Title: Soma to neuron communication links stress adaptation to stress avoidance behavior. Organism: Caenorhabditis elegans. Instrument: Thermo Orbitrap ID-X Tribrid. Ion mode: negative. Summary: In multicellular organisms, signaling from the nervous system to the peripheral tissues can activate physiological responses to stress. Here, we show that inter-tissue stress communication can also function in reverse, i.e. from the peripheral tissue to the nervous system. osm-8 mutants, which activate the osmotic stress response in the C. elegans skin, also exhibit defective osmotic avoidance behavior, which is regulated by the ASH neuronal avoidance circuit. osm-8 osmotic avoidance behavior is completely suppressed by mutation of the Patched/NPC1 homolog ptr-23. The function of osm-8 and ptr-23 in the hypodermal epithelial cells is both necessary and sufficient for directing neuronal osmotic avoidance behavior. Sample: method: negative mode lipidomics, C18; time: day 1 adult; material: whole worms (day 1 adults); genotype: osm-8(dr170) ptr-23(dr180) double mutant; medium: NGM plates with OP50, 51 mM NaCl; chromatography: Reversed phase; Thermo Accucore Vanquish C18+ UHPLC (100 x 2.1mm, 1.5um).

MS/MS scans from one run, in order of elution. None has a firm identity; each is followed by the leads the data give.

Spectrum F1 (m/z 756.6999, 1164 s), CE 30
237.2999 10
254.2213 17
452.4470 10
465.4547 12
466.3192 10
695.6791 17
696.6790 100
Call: Mass differences fit C2H4O2 to 696.6790. Tentative formulas, best first: C46H95NO4P- (score 0.11, explains 67%). The spectrum may be mixed.

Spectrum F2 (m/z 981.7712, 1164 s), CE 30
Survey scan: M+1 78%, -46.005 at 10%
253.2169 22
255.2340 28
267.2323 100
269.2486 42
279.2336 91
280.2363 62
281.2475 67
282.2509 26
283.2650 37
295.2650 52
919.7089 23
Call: Best ion formula, uncertain: C57H107NO9P-. The selected precursor is its M+1 isotope peak.

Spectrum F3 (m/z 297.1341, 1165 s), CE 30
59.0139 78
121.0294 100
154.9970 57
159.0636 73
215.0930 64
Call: Best ion formula, uncertain: C15H21O6-. A better scan would help confirm this. The spectrum may be mixed.
Peaks:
215.0930 C10H15O5-
121.0294 C7H5O2-
59.0139 C2H3O2-

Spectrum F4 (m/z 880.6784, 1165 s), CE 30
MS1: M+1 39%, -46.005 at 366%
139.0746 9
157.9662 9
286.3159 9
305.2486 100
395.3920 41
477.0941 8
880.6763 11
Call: Best ion formula, uncertain: C51H95NO8P-.
Peaks:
880.6763 C51H95NO8P- (precursor)
305.2486 C20H33O2-

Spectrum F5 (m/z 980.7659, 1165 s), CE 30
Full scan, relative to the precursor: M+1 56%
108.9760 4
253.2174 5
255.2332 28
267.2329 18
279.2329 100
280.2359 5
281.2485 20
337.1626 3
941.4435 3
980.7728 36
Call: C57H107NO9P-; most likely C57H108NO9P as [M-H]-. No structure assigned.
Peaks:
980.7728 C57H107NO9P- (precursor)
281.2485 C18H33O2-
279.2329 C18H31O2-
267.2329 C17H31O2-
255.2332 C16H31O2-
253.2174 C16H29O2-
Ranked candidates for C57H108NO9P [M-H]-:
CCCCCC=CCC=CCCCCCCCC(=O)OC(COC(=O)CCCCCCCCCCCCCCCCC)COP(=O)(O)OCCNC(=O)CCCCCCCCCCCCCCC 5%
CCCCCC=CCC=CCCCCCCCC(=O)OCC(COP(=O)(O)OCCNC(=O)CCCCCCCCCCCCCCCCC)OC(=O)CCCCCCCCCCCCCCC 4%
CCCCCC=CCC=CCCCCCCCC(=O)OC(COC(=O)CCCCCCCCCCCCCCC)COP(=O)(O)OCCNC(=O)CCCCCCCCCCCCCCCCC 3%
none of these 88%

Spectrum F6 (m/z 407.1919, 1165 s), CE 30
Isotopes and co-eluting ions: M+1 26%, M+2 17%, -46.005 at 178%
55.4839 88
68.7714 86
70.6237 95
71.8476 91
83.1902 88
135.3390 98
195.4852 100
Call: Best ion formula, uncertain: C18H31O10-. A better scan would help confirm this. Some main peaks are unassigned, so the spectrum may be mixed.

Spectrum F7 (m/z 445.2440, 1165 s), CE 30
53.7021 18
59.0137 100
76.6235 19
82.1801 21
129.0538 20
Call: Best ion formula, uncertain: C22H37O9-. A better scan would help confirm this. The spectrum may be mixed.
Peaks:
59.0137 C2H3O2-

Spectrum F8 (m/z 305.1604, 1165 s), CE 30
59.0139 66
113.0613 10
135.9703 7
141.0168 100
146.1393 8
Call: Best ion formula, uncertain: C14H25O7-. A better scan would help confirm this. Some main peaks are unassigned, so the spectrum may be mixed. The spectrum may be mixed.

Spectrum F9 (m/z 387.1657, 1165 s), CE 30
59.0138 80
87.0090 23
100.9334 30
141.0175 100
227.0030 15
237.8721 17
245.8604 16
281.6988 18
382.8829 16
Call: Best ion formula, uncertain: C18H27O9-. A better scan would help confirm this. Some main peaks are unassigned, so the spectrum may be mixed. The spectrum may be mixed.

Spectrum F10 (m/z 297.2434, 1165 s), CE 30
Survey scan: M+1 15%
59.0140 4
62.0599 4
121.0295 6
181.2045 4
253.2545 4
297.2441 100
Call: Best ion formula, uncertain: C18H33O3-.

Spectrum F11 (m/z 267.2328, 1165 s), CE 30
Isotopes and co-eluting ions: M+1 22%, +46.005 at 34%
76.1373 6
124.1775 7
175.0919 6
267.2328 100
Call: Best ion formula, uncertain: C17H31O2-. Possibly formed in the source.

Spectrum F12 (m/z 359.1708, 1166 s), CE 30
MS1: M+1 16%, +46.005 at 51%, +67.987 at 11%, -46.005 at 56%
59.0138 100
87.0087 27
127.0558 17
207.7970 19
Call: Best ion formula, uncertain: C17H27O8-.
Peaks:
127.0558 C10H7-
87.0087 C3H3O3-
59.0138 C2H3O2-

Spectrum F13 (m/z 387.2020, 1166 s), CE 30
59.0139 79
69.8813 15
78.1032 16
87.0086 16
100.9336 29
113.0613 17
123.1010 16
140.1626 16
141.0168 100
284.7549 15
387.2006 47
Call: Best ion formula, uncertain: C19H31O8-. Another ion of the same compound would help confirm this. Some main peaks are unassigned, so the spectrum may be mixed. The spectrum may be mixed.

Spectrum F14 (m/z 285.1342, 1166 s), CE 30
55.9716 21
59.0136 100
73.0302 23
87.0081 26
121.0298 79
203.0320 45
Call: Composition C14H21O6-; not identified further. A better scan would help confirm this. The spectrum may be mixed.
Peaks:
121.0298 C7H5O2-
87.0081 C3H3O3-
73.0302 C3H5O2-
59.0136 C2H3O2-

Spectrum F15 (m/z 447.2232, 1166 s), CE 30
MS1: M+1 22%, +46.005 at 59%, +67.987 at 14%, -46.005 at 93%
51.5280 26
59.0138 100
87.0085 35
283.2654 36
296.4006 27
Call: Best ion formula, uncertain: C21H35O10-.
Peaks:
87.0085 C3H3O3-
59.0138 C2H3O2-

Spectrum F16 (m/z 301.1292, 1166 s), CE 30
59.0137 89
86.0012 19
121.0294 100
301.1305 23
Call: Best ion formula, uncertain: C14H21O7-. The spectrum may be mixed.
Peaks:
301.1305 C14H21O7- (precursor)
121.0294 C7H5O2-
59.0137 C2H3O2-

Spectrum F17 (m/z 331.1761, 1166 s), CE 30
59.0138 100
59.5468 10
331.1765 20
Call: Composition C16H27O7-; not identified further. A better scan would help confirm this. The spectrum may be mixed.
Peaks:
331.1765 C16H27O7- (precursor)
59.0138 C2H3O2-

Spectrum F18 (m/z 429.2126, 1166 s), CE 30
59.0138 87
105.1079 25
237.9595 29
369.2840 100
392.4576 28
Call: Best ion formula, uncertain: C21H33O9-. Another ion of the same compound would help confirm this. Some main peaks are unassigned, so the spectrum may be mixed. The spectrum may be mixed.

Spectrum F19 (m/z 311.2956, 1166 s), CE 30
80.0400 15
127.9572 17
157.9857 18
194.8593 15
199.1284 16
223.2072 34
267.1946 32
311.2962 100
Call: Best ion formula, uncertain: C20H39O2-. A better scan would help confirm this. The spectrum may be mixed.

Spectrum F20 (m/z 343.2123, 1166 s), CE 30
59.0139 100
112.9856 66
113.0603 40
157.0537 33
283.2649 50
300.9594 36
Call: Composition C18H31O6-; not identified further. A better scan would help confirm this. The spectrum may be mixed.

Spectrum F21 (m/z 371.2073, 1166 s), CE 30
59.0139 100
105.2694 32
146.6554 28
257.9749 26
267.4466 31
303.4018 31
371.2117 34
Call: Composition C19H31O7-; not identified further. A better scan would help confirm this. Some main peaks are unassigned, so the spectrum may be mixed. The spectrum may be mixed.

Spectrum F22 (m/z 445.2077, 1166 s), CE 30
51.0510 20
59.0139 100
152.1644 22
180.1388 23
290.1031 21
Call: Best ion formula, uncertain: C21H33O10-. A better scan would help confirm this. The spectrum may be mixed.
Peaks:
59.0139 C2H3O2-

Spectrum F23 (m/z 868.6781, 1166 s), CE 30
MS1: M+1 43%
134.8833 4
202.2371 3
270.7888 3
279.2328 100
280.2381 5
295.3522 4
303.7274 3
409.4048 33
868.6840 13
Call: C50H95NO8P-; most likely C50H96NO8P as [M-H]-. No structure assigned.
Peaks:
868.6840 C50H95NO8P- (precursor)
409.4048 C27H53O2-
279.2328 C18H31O2-

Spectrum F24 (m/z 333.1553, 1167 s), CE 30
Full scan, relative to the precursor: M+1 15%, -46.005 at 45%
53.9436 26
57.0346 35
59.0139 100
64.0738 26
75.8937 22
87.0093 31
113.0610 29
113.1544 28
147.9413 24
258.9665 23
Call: Best ion formula, uncertain: C15H25O8-.
Peaks:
113.0610 C6H9O2-
87.0093 C3H3O3-
59.0139 C2H3O2-
57.0346 C3H5O-

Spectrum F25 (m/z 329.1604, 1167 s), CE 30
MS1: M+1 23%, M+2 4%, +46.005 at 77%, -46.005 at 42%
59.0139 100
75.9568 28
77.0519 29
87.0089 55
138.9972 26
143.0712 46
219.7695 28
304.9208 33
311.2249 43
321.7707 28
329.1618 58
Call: Best ion formula, uncertain: C16H25O7-. A better scan would help confirm this.
